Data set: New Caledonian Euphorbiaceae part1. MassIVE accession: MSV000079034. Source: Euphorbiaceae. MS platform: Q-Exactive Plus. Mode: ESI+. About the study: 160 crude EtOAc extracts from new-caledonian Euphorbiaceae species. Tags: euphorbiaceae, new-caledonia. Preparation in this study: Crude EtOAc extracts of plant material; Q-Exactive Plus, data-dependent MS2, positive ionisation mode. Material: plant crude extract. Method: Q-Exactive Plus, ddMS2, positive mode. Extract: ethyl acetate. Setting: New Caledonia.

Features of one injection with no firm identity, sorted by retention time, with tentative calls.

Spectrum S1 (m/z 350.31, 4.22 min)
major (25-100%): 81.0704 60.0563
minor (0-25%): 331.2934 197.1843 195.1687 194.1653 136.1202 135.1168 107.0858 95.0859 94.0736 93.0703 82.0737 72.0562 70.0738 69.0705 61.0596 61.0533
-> By mass alone: 107.0858 C8H11+, 95.0859 C7H11+, 93.0703 C7H9+, 81.0704 C6H9+, 69.0705 C5H9+. No formula scored well. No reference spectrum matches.

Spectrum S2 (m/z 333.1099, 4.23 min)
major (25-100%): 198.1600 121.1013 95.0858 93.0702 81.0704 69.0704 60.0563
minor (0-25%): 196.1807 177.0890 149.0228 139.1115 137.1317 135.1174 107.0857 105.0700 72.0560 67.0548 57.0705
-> By mass alone: 107.0857 C8H11+, 95.0858 C7H11+, 93.0702 C7H9+, 81.0704 C6H9+, 69.0704 C5H9+, 67.0548 C5H7+, 57.0705 C4H9+. No formula scored well. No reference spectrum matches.

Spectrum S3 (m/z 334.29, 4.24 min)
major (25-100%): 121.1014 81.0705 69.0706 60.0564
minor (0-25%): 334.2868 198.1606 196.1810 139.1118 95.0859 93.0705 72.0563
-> By mass alone: 95.0859 C7H11+, 93.0705 C7H9+, 81.0705 C6H9+, 69.0706 C5H9+. No formula scored well. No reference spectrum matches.

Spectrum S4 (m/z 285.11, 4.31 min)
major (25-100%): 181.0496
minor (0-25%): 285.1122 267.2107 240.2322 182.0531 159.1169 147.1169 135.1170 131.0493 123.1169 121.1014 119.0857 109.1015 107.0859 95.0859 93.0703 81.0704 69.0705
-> By mass alone: 159.1169 C12H15+, 147.1169 C11H15+, 119.0857 C9H11+, 109.1015 C8H13+, 107.0859 C8H11+, 95.0859 C7H11+, 93.0703 C7H9+, 81.0704 C6H9+. No formula scored well. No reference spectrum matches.

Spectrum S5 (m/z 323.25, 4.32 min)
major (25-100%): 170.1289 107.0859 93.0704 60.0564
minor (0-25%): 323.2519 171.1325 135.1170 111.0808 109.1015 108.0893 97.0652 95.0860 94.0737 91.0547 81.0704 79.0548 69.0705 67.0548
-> By mass alone: 111.0808 C7H11O+, 109.1015 C8H13+, 107.0859 C8H11+, 97.0652 C6H9O+, 95.0860 C7H11+, 93.0704 C7H9+, 91.0547 C7H7+, 81.0704 C6H9+, 79.0548 C6H7+, 69.0705 C5H9+. No formula scored well. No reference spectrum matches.

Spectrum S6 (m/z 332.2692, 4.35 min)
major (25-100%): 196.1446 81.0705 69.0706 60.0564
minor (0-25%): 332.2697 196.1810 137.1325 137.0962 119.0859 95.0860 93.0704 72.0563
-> By mass alone: 137.0962 C9H13O+, 95.0860 C7H11+, 93.0704 C7H9+, 81.0705 C6H9+, 69.0706 C5H9+. No formula scored well. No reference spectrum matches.

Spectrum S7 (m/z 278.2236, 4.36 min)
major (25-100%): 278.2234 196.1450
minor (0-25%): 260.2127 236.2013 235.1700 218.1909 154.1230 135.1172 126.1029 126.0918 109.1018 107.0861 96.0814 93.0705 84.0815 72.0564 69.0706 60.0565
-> By mass alone: 154.1230 C9H16NO+, 126.1029 C6H12N3+, 126.0918 C7H12NO+, 109.1018 C8H13+, 107.0861 C8H11+, 96.0814 C6H10N+, 93.0705 C7H9+, 84.0815 C5H10N+, 69.0706 C5H9+. No formula scored well. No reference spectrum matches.

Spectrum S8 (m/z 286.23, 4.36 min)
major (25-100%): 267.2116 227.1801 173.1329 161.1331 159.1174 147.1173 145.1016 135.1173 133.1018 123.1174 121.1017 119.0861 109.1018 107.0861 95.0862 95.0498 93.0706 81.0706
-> By mass alone: 173.1329 C13H17+, 161.1331 C12H17+, 159.1174 C12H15+, 147.1173 C11H15+, 145.1016 C11H13+, 123.1174 C9H15+, 119.0861 C9H11+, 109.1018 C8H13+, 107.0861 C8H11+, 95.0862 C7H11+, 93.0706 C7H9+, 81.0706 C6H9+. No formula scored well. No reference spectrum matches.

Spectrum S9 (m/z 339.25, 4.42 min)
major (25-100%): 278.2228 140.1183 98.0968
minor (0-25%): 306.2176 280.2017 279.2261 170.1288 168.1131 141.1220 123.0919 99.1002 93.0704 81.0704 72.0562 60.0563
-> By mass alone: 170.1288 C8H16N3O+, 140.1183 C7H14N3+, 98.0968 C6H12N+, 93.0704 C7H9+. No formula scored well. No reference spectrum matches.

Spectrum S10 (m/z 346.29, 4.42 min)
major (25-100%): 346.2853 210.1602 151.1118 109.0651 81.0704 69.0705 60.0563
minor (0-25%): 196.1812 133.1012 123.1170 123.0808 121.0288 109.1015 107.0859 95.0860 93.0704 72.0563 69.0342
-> By mass alone: 123.1170 C9H15+, 123.0808 C8H11O+, 109.1015 C8H13+, 109.0651 C7H9O+, 107.0859 C8H11+, 95.0860 C7H11+, 93.0704 C7H9+, 81.0704 C6H9+, 69.0705 C5H9+, 69.0342 C4H5O+. No formula scored well. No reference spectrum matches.

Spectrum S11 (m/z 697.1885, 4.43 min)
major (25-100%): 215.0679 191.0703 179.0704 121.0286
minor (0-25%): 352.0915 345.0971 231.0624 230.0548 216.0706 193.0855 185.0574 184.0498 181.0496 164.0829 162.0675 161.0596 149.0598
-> No formula scored well. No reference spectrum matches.

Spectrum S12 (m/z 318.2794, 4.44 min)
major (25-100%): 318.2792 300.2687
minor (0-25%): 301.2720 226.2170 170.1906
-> By mass alone: 170.1906 C11H24N+. No formula scored well. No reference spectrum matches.

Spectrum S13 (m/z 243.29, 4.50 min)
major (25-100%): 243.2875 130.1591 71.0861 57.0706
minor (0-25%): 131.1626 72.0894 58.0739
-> No formula scored well. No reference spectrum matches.

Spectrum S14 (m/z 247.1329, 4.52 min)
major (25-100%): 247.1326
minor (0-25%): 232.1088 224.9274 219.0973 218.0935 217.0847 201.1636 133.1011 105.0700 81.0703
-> By mass alone: 105.0700 C8H9+, 81.0703 C6H9+. No formula scored well. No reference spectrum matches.

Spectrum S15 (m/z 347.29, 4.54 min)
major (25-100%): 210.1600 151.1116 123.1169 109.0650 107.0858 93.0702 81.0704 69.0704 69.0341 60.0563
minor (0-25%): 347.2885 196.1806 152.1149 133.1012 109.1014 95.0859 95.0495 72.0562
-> By mass alone: 123.1169 C9H15+, 109.1014 C8H13+, 109.0650 C7H9O+, 107.0858 C8H11+, 95.0859 C7H11+, 95.0495 C6H7O+, 93.0702 C7H9+, 81.0704 C6H9+, 69.0704 C5H9+, 69.0341 C4H5O+. No formula scored well. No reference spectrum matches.

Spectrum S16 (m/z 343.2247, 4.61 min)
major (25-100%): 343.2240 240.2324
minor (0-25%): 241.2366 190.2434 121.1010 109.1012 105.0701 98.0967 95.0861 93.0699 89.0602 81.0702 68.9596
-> By mass alone: 109.1012 C8H13+, 98.0967 C6H12N+, 95.0861 C7H11+, 93.0699 C7H9+, 89.0602 C4H9O2+, 81.0702 C6H9+. No formula scored well. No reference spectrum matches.

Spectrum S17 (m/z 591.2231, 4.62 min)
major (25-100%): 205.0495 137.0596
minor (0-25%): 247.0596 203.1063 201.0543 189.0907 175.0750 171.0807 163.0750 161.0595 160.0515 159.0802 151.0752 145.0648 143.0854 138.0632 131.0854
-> No formula scored well. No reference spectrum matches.

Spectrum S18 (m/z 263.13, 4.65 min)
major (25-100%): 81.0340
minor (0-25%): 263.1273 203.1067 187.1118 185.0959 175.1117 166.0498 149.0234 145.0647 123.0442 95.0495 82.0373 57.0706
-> By mass alone: 95.0495 C6H7O+, 81.0340 C5H5O+. No formula scored well. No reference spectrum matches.

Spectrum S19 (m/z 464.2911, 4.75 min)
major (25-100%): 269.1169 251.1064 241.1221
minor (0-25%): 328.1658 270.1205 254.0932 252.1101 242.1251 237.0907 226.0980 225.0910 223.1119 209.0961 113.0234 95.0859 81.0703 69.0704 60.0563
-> By mass alone: 81.0703 C6H9+, 69.0704 C5H9+. No formula scored well. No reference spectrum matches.

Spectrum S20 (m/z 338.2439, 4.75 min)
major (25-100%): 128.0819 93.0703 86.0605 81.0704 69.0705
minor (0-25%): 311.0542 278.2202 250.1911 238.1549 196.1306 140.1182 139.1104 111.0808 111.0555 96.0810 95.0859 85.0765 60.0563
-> By mass alone: 140.1182 C7H14N3+, 128.0819 C5H10N3O+, 111.0808 C7H11O+, 111.0555 C5H7N2O+, 96.0810 C6H10N+, 95.0859 C7H11+, 93.0703 C7H9+, 86.0605 C4H8NO+, 85.0765 C4H9N2+, 81.0704 C6H9+, 69.0705 C5H9+. No formula scored well. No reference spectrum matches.

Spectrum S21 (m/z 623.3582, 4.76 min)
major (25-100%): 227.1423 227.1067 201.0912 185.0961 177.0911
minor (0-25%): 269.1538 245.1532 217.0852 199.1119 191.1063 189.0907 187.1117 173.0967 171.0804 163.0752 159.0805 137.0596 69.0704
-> By mass alone: 69.0704 C5H9+. No formula scored well. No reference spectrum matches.

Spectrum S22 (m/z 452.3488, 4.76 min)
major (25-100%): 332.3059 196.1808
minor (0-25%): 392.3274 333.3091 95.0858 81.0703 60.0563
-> By mass alone: 81.0703 C6H9+. No formula scored well. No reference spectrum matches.

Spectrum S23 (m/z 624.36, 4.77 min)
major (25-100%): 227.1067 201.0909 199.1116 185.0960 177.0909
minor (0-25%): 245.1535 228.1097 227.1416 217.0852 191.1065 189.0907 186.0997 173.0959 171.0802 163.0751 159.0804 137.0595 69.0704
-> By mass alone: 69.0704 C5H9+. No formula scored well. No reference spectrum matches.

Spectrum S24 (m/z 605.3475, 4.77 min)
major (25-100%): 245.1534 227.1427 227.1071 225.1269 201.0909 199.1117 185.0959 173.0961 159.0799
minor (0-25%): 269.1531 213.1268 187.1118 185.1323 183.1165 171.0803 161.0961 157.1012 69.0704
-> By mass alone: 157.1012 C12H13+, 69.0704 C5H9+. No formula scored well. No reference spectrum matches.

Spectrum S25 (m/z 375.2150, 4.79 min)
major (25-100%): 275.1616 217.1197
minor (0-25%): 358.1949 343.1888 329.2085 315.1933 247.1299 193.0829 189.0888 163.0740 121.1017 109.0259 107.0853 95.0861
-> No formula scored well. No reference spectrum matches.
